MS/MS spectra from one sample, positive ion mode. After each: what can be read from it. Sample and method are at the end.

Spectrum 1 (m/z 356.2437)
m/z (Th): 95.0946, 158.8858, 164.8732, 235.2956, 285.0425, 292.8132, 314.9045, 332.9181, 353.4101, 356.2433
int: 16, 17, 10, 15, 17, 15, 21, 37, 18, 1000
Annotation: The ion is C19H34NO5+. This scan alone may not settle the call. Collision energy 10.

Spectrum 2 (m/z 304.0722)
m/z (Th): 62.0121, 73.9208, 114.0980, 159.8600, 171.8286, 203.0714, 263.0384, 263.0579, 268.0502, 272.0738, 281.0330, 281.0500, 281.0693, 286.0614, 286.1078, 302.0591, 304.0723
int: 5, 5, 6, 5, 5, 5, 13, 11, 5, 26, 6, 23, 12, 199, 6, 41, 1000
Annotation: Neutral losses: H2O to 286.0614. Tentative formulas, best first: C17H10N3O3+ 0.79. If right, neutral C17H9N3O3, [M+H]+. Collision energy 10.

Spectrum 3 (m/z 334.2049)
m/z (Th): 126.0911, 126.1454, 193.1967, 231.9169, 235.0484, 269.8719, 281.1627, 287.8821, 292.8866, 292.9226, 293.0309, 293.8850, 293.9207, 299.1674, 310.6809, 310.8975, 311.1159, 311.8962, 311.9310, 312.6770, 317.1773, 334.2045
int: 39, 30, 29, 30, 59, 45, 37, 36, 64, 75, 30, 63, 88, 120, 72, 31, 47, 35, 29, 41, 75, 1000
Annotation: Neutral losses: NH3 to 317.1773, H2O + NH3 to 299.1674. Small ions: 126.0911 C7H12NO+. Collision energy 10.

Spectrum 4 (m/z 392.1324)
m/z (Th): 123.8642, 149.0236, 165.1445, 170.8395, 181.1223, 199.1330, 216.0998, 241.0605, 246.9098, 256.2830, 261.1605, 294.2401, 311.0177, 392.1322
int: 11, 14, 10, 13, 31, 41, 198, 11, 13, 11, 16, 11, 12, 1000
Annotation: Neutral losses: C6H8O6 to 216.0998. Tentative formulas, best first: C14H27KNO9+ 0.11; C17H23NNaO8+ 0.11. Collision energy 10.

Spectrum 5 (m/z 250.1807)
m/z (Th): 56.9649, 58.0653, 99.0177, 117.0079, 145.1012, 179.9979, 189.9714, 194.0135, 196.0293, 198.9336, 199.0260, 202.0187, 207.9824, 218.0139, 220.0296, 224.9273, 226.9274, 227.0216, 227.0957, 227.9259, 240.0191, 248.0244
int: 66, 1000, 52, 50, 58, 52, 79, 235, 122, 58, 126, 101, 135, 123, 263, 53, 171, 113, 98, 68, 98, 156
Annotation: Likely formula C15H23NO2 ([M+H]+, ion C15H24NO2+). Some main peaks are unassigned, so the spectrum may be mixed. Collision energy 30.

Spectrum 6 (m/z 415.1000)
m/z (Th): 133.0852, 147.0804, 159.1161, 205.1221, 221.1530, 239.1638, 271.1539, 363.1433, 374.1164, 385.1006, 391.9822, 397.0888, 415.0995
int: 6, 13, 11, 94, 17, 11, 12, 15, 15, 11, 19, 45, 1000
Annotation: Neutral losses: H2O to 397.0888. Small ions: 147.0804 C10H11O+. Collision energy 10.

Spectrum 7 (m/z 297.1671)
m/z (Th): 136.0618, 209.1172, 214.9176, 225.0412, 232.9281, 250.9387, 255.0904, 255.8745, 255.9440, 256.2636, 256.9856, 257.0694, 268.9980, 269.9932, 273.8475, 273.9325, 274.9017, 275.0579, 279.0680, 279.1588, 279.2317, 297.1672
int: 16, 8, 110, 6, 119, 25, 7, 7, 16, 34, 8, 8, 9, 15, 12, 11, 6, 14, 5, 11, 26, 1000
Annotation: The ion is C14H26NaO5+. Possibly formed in the source. Collision energy 10.

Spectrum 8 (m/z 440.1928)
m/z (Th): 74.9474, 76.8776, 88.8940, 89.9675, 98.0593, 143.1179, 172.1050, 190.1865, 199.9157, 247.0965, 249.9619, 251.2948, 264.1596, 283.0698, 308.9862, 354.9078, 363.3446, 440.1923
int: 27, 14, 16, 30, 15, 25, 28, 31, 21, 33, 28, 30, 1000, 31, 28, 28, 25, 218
ann: -, -, -, -, -, -, -, -, -, -, -, -, C15H22NO3+, -, -, -, -, C21H30NO9+ (precursor)
Annotation: Best ion formula, uncertain: C21H30NO9+. This scan alone may not settle the call. Estimated probability 0.73. Collision energy 10.

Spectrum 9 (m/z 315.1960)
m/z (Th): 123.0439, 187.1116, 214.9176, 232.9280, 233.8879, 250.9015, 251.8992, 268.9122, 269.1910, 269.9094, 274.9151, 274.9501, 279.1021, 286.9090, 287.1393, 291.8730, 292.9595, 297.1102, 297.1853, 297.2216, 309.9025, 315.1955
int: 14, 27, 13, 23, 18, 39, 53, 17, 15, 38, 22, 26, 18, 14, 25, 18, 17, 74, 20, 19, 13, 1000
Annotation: Best ion formula, uncertain: C20H27O3+. Collision energy 10.

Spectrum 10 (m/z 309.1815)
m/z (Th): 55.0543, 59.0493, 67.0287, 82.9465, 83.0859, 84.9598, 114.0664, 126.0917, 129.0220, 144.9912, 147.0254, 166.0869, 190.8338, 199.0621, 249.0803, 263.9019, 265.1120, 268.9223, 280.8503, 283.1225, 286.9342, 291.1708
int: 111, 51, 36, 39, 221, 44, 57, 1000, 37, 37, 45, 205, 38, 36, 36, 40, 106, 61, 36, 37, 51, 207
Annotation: Neutral losses: H2O to 291.1708. Tentative formulas, best first: C16H25N2O4+ 0.92. If right, neutral C16H24N2O4, [M+H]+. Under C16H25N2O4+: peaks explained: 291.1708 C16H23N2O3+, 166.0869 C9H12NO2+, 126.0917 C7H12NO+, 83.0859 C6H11+, 59.0493 C3H7O+, 55.0543 C4H7+. Collision energy 30.

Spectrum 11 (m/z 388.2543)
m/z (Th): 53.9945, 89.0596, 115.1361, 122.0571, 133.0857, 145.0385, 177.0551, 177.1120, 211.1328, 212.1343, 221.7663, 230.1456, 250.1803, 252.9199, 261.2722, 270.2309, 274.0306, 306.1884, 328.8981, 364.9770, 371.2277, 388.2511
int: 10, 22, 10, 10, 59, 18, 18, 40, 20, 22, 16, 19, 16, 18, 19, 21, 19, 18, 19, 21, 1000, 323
ann: -, -, -, -, C6H13O3+ from *CCOCCOCCO, -, -, -, -, -, -, -, -, -, -, -, -, -, -, -, C16H35O9+ (NH3 lost), C16H38NO9+ (precursor)
Annotation: [M+NH4]+ of C16H34O9, probably Octaethylene glycol, OCCOCCOCCOCCOCCOCCOCCOCCO. Class: Organooxygen compounds. Estimated probability 0.87. Collision energy 10.
Candidates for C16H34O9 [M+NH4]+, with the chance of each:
- Octaethylene glycol, OCCOCCOCCOCCOCCOCCOCCOCCO: 0.87
- other: 0.13

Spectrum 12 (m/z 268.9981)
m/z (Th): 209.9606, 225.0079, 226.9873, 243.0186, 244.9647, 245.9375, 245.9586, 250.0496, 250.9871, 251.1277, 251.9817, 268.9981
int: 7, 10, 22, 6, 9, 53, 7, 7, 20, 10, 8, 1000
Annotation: Likely inorganic or metal-containing ion. Estimated probability 0.65. Collision energy 10.

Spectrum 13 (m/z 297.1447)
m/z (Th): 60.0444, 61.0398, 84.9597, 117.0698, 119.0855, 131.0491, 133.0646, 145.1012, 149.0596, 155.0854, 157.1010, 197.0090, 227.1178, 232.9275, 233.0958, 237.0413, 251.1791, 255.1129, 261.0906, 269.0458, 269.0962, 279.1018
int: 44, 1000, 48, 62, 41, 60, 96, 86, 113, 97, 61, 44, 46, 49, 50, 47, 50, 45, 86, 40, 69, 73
ann: C2H6NO+, -, -, C9H9+, C9H11+, C9H7O+, C9H9O+, C11H13+, C9H9O2+, C12H11+, C12H13+, -, -, -, -, -, -, -, -, -, -, -
Annotation: Best ion formula, uncertain: C14H21N2O5+. This spectrum alone may not be enough to confirm it. Estimated probability 0.67. Collision energy 30.

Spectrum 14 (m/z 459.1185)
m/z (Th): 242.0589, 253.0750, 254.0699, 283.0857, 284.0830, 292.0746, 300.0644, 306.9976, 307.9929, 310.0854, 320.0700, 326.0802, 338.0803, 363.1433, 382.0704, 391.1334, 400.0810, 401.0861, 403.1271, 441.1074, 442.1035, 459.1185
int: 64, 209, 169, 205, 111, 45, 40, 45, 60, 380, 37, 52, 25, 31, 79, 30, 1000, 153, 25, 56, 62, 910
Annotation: Neutral losses: C6H8O6 to 283.0857. Tentative formulas, best first: C17H23N4O9S+ 0.53. If right, neutral C17H22N4O9S, [M+H]+. Under C17H23N4O9S+: peaks explained: 441.1074 C17H21N4O8S+, 400.0810 C15H18N3O8S+, 382.0704 C15H16N3O7S+, 326.0802 C13H16N3O5S+, 310.0854 C13H16N3O4S+, 306.9976 C7H7N4O8S+, 300.0644 C11H14N3O5S+, 292.0746 C13H14N3O3S+, 254.0699 C8H16NO6S+. Collision energy 10.

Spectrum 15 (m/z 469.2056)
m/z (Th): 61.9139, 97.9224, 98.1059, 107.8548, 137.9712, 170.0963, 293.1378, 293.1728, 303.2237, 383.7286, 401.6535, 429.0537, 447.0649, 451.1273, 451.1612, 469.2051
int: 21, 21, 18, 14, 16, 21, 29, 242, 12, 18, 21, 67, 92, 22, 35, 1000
ann: -, -, -, -, -, -, -, C15H26NaO4+, -, -, -, -, -, -, -, C21H34NaO10+ (precursor)
Annotation: The ion is C21H34NaO10+. This scan alone may not settle the call. Estimated probability 0.95. Collision energy 10.

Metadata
Species named by the depositors: Homo sapiens
Data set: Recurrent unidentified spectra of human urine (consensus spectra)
